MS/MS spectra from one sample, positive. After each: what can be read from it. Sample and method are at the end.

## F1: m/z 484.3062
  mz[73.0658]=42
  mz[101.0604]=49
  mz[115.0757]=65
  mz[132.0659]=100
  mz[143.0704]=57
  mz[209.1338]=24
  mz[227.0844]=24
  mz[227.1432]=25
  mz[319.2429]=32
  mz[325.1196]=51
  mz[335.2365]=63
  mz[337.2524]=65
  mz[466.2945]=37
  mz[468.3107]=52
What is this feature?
Main product ions: 337.2524 C24H33O+, 335.2365 C24H31O+, 132.0659 C5H10NO3+, 115.0757 C6H11O2+, 101.0604 C5H9O2+, 73.0658 C4H9O+. Best ion formula, uncertain: C29H42NO5+. (p = 0.59). RT = 6.7 min

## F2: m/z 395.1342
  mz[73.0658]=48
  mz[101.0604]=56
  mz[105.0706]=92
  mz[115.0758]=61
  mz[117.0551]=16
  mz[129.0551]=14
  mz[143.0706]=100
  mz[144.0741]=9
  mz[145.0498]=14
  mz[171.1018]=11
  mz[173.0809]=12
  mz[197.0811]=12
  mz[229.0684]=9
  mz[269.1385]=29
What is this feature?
Tentative formulas, best first: C19H23O9+ 0.72. If C19H23O9+: peaks explained: 115.0758 C6H11O2+, 105.0706 C8H9+, 101.0604 C5H9O2+, 73.0658 C4H9O+. RT = 6.7 min

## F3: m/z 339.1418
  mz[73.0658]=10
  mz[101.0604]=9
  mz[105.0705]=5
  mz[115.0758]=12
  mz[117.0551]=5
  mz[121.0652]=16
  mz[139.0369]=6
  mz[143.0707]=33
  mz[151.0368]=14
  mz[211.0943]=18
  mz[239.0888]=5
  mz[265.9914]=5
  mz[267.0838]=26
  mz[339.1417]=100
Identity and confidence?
Fragments with one fitting formula: 117.0551 C5H9O3+, 105.0705 C8H9+, 101.0604 C5H9O2+, 73.0658 C4H9O+. Tentative formulas, best first: C15H24NaO7+ 0.16. RT = 6.7 min

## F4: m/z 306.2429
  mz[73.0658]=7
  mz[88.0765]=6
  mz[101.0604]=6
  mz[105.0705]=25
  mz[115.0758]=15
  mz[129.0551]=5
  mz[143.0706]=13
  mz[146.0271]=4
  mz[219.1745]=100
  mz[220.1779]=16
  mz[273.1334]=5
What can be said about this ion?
Fragments: 219.1745 C15H23O+, 115.0758 C6H11O2+, 105.0705 C8H9+, 73.0658 C4H9O+. Best ion formula, uncertain: C19H32NO2+. (p = 0.58). RT = 6.7 min

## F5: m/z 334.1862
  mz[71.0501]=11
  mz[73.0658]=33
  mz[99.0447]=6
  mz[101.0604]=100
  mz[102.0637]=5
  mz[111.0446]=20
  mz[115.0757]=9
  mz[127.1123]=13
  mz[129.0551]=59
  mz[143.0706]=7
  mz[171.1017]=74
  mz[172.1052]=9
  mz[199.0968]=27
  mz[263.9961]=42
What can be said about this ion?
Tentative formulas, best first: C15H28NO7+ 0.68. If C15H28NO7+: assigned ions: 171.1017 C9H15O3+, 101.0604 C5H9O2+. RT = 6.7 min

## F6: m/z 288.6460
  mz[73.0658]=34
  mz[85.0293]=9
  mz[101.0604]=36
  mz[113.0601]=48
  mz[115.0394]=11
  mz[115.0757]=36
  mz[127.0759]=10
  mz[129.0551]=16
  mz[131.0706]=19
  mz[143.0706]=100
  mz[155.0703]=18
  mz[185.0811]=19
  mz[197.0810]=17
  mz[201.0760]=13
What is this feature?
Fragments with one fitting formula: 85.0293 C4H5O2+, 73.0658 C4H9O+. RT = 6.7 min

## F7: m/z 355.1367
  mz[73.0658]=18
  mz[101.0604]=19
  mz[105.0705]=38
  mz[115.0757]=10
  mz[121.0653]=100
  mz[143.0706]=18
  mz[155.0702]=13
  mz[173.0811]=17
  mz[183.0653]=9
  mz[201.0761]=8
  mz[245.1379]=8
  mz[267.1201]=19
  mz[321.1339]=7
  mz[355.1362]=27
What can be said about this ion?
Likely formula C15H24O8 ([M+Na]+, ion C15H24NaO8+). This ion alone may not settle the call. (p = 0.75). RT = 6.7 min

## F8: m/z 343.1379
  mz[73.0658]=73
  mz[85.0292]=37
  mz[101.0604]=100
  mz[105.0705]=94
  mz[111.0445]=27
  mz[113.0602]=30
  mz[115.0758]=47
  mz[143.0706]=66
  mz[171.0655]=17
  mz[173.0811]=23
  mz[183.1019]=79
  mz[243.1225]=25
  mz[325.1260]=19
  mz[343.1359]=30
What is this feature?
Best ion formula, uncertain: C16H23O8+. This scan alone may not settle the call. (p = 0.76). RT = 6.7 min

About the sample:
Organism: Fusarium fujikuroi
Acquired on: Q Exactive
Material: culture extract
Medium: high-nitrogen ICI medium (60 mM NH4NO3)
Treatment: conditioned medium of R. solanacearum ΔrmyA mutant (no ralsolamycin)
Dataset: Fusarium
